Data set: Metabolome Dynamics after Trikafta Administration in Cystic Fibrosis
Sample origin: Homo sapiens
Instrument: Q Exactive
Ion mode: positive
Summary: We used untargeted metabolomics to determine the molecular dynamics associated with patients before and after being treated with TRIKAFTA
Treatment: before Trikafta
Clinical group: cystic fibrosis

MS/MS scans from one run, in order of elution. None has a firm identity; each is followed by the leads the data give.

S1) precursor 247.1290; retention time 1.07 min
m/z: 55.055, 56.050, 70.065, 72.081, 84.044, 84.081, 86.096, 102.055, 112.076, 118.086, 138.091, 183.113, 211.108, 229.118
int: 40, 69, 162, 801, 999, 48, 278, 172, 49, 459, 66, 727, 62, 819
label: C4H7+, C3H6N+, C4H8N+, C4H10N+, C4H6NO+, C5H10N+, C5H12N+, C4H8NO2+, C6H10NO+, C5H12NO2+, C8H12NO+, C9H15N2O2+, C10H15N2O3+, C10H17N2O4+
Result: Tentatively H-glu-val-oh, CC(C)C(NC(=O)C(N)CCC(=O)O)C(=O)O or a related isomer (C10H18N2O5, [M+H]+). Likely class: Carboxylic acids and derivatives. Confidence 0.66.
Chance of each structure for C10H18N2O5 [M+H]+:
H-glu-val-oh, CC(C)C(NC(=O)C(N)CCC(=O)O)C(=O)O, p=0.66
gamma-glutamylvaline, CC(C)C(NC(=O)CCC(N)C(=O)O)C(=O)O, p=0.04
not listed, p=0.30

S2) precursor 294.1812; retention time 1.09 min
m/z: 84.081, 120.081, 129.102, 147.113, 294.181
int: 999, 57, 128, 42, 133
label: C5H10N+, C8H10N+, C6H13N2O+, C6H15N2O2+, C15H24N3O3+ precursor
Result: Tentatively Lysylphenylalanine, NCCCCC(N)C(=O)NC(Cc1ccccc1)C(=O)O or a related isomer (C15H23N3O3, [M+H]+). Likely class: Carboxylic acids and derivatives. Confidence 0.59.
Chance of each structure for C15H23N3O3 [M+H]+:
Lysylphenylalanine, NCCCCC(N)C(=O)NC(Cc1ccccc1)C(=O)O, p=0.59
phenylalanyllysine, NCCCCC(NC(=O)C(N)Cc1ccccc1)C(=O)O, p=0.06
not listed, p=0.35

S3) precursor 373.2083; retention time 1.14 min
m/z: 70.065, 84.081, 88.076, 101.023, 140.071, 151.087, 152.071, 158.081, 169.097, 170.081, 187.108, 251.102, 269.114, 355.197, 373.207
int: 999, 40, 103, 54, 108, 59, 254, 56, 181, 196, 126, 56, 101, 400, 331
label: C4H8N+, C5H10N+, C4H10NO+, C4H5O3+, C7H10NO2+, C8H11N2O+, C8H10NO2+, C7H12NO3+, C8H13N2O2+, C8H12NO3+, C8H15N2O3+, -, C12H17N2O5+, C16H27N4O5+, C16H29N4O6+ precursor
Result: C16H29N4O6+; most likely C16H28N4O6 as [M+H]+. No structure assigned. Confidence 0.78.
Chance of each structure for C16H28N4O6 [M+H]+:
putrebactin, O=C1CCC(=O)N(O)CCCCNC(=O)CCC(=O)N(O)CCCCN1, p=0.20
not listed, p=0.80

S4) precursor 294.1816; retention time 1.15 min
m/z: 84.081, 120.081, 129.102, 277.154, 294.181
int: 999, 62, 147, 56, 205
label: C5H10N+, C8H10N+, C6H13N2O+, C15H21N2O3+, C15H24N3O3+ precursor
Result: Tentatively Lysylphenylalanine, NCCCCC(N)C(=O)NC(Cc1ccccc1)C(=O)O or a related isomer (C15H23N3O3, [M+H]+). Likely class: Carboxylic acids and derivatives. Confidence 0.59.
Chance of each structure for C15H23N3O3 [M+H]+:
Lysylphenylalanine, NCCCCC(N)C(=O)NC(Cc1ccccc1)C(=O)O, p=0.59
phenylalanyllysine, NCCCCC(NC(=O)C(N)Cc1ccccc1)C(=O)O, p=0.06
not listed, p=0.35

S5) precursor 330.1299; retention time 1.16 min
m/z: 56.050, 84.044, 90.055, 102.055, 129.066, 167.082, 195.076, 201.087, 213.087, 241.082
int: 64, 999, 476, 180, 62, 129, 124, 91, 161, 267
label: C3H6N+, C4H6NO+, C3H8NO2+, C4H8NO2+, C5H9N2O2+, C8H11N2O2+, C9H11N2O3+, C8H13N2O4+, C9H13N2O4+, C10H13N2O5+
Result: Tentatively Glu-Glu-Ala, CC(NC(=O)C(CCC(=O)O)NC(=O)C(N)CCC(=O)O)C(=O)O or a related isomer (C13H21N3O8, [M+H-H2O]+). Confidence 0.51.
Chance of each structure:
Glu-Glu-Ala, CC(NC(=O)C(CCC(=O)O)NC(=O)C(N)CCC(=O)O)C(=O)O as [M+H-H2O]+, p=0.33
CC(NC(=O)C(CCC(=O)O)NC(=O)C1CCC(=O)N1)C(=O)O as [M+H]+ (in silico), p=0.03
not listed, p=0.64

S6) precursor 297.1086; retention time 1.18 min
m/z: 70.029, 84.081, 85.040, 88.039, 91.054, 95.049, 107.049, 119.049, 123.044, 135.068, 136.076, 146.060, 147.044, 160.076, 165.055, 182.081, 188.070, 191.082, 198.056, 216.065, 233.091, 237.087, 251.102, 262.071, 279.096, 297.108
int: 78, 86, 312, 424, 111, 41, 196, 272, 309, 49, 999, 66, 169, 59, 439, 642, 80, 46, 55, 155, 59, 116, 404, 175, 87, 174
label: C3H4NO+, C5H10N+, C3H5N2O+, C3H6NO2+, C7H7+, C6H7O+, C7H7O+, C8H7O+, C7H7O2+, -, C8H10NO+, C9H8NO+, C9H7O2+, C10H10NO+, C9H9O3+, C9H12NO3+, C11H10NO2+, C10H11N2O2+, C12H8NO2+, C12H10NO3+, C12H13N2O3+, C11H13N2O4+, C12H15N2O4+, C13H12NO5+, C13H15N2O5+, C13H17N2O6+ precursor
Result: Likely Aspartyltyrosine, NC(CC(=O)O)C(=O)NC(Cc1ccc(O)cc1)C(=O)O or a close isomer (C13H16N2O6, [M+H]+). Likely class: Carboxylic acids and derivatives. Confidence 0.73.
Chance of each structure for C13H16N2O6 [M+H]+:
Aspartyltyrosine, NC(CC(=O)O)C(=O)NC(Cc1ccc(O)cc1)C(=O)O, p=0.73
NC(CC(=O)NC(Cc1ccc(O)cc1)C(=O)O)C(=O)O, p=0.04
not listed, p=0.23

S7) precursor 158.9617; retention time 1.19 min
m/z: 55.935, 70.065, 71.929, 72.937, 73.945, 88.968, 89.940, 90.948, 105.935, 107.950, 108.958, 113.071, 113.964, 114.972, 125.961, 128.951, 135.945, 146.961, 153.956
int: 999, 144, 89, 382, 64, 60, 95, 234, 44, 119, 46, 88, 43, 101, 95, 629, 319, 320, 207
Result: Reads as inorganic or metal-containing ion. Confidence 0.80.

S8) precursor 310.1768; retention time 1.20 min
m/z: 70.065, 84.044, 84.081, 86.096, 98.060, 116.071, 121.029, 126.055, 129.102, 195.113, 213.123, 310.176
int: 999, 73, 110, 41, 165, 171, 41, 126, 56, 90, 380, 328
label: C4H8N+, C4H6NO+, C5H10N+, C5H12N+, C5H8NO+, C5H10NO2+, C7H5O2+, C6H8NO2+, C6H13N2O+, C10H15N2O2+, C10H17N2O3+, C15H24N3O4+ precursor
Result: Likely Pro-Pro-Pro, O=C(O)C1CCCN1C(=O)C1CCCN1C(=O)C1CCCN1 or a close isomer (C15H23N3O4, [M+H]+). Likely class: Polypeptides. Confidence 0.78.
Chance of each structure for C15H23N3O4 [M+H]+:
Pro-Pro-Pro, O=C(O)C1CCCN1C(=O)C1CCCN1C(=O)C1CCCN1, p=0.78
not listed, p=0.22

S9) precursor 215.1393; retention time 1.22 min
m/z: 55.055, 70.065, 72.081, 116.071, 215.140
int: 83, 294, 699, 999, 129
label: C4H7+, C4H8N+, C4H10N+, C5H10NO2+, C10H19N2O3+ precursor
Result: Likely Valylproline, CC(C)C(N)C(=O)N1CCCC1C(=O)O or a close isomer (C10H18N2O3, [M+H]+). Likely class: Carboxylic acids and derivatives. Confidence 0.77.
Chance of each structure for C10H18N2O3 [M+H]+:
Valylproline, CC(C)C(N)C(=O)N1CCCC1C(=O)O, p=0.77
not listed, p=0.23

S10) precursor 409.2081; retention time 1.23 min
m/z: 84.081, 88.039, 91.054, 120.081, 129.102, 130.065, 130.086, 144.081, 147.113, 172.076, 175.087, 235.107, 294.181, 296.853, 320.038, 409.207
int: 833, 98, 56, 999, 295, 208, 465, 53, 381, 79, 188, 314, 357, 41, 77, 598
label: C5H10N+, C3H6NO2+, C7H7+, C8H10N+, C6H13N2O+, C9H8N+, C6H12NO2+, C10H10N+, C6H15N2O2+, C11H10NO+, C10H11N2O+, C12H15N2O3+, C15H24N3O3+, -, -, C19H29N4O6+ precursor
Result: Tentatively Asp-Phe-Lys, NCCCCC(NC(=O)C(Cc1ccccc1)NC(=O)C(N)CC(=O)O)C(=O)O or a related isomer (C19H28N4O6, [M+H]+). Likely class: Polypeptides. Confidence 0.67.
Chance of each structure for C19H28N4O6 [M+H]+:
Asp-Phe-Lys, NCCCCC(NC(=O)C(Cc1ccccc1)NC(=O)C(N)CC(=O)O)C(=O)O, p=0.67
not listed, p=0.33

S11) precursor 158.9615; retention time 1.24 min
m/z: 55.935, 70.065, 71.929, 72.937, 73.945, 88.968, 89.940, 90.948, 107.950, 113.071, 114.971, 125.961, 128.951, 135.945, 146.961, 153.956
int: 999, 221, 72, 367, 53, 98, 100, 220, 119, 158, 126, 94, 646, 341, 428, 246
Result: Reads as inorganic or metal-containing ion. Confidence 0.80.

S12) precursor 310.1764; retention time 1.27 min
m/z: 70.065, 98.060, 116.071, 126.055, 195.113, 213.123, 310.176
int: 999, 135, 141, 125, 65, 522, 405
label: C4H8N+, C5H8NO+, C5H10NO2+, C6H8NO2+, C10H15N2O2+, C10H17N2O3+, C15H24N3O4+ precursor
Result: Likely Pro-Pro-Pro, O=C(O)C1CCCN1C(=O)C1CCCN1C(=O)C1CCCN1 or a close isomer (C15H23N3O4, [M+H]+). Likely class: Polypeptides. Confidence 0.79.
Chance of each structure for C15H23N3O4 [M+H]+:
Pro-Pro-Pro, O=C(O)C1CCCN1C(=O)C1CCCN1C(=O)C1CCCN1, p=0.79
not listed, p=0.21

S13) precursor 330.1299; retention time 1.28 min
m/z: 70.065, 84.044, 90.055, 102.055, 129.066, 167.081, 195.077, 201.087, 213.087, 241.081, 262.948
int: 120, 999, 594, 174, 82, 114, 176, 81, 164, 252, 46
label: C4H8N+, C4H6NO+, C3H8NO2+, C4H8NO2+, C5H9N2O2+, C8H11N2O2+, C9H11N2O3+, C8H13N2O4+, C9H13N2O4+, C10H13N2O5+, -
Result: Tentatively Glu-Glu-Ala, CC(NC(=O)C(CCC(=O)O)NC(=O)C(N)CCC(=O)O)C(=O)O or a related isomer (C13H21N3O8, [M+H-H2O]+). Confidence 0.51.
Chance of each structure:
Glu-Glu-Ala, CC(NC(=O)C(CCC(=O)O)NC(=O)C(N)CCC(=O)O)C(=O)O as [M+H-H2O]+, p=0.33
CC(NC(=O)C(CCC(=O)O)NC(=O)C1CCC(=O)N1)C(=O)O as [M+H]+ (in silico), p=0.03
not listed, p=0.64

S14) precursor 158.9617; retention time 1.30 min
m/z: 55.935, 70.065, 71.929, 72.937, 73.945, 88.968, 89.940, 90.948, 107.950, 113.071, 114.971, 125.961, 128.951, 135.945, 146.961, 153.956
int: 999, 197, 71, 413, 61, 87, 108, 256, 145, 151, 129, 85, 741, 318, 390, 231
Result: Reads as inorganic or metal-containing ion. Confidence 0.80.

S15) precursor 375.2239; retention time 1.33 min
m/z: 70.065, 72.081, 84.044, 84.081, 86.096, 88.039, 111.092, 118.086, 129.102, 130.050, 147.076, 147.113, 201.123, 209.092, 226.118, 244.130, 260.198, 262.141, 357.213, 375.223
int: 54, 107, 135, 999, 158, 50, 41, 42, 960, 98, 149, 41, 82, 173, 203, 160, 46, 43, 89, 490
label: C4H8N+, C4H10N+, C4H6NO+, C5H10N+, C5H12N+, C3H6NO2+, C6H11N2+, C5H12NO2+, C6H13N2O+, C5H8NO3+, C5H11N2O3+, C6H15N2O2+, C9H17N2O3+, -, C10H16N3O3+, C10H18N3O4+, -, -, C16H29N4O5+, C16H31N4O6+ precursor
Result: Tentatively Asp-Lys-Leu, CC(C)CC(NC(=O)C(CCCCN)NC(=O)C(N)CC(=O)O)C(=O)O or a related isomer (C16H30N4O6, [M+H]+). Likely class: Polypeptides. Confidence 0.52.
Chance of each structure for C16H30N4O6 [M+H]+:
Asp-Lys-Leu, CC(C)CC(NC(=O)C(CCCCN)NC(=O)C(N)CC(=O)O)C(=O)O, p=0.10
Asp-Lys-Ile, CCC(C)C(NC(=O)C(CCCCN)NC(=O)C(N)CC(=O)O)C(=O)O, p=0.05
not listed, p=0.85
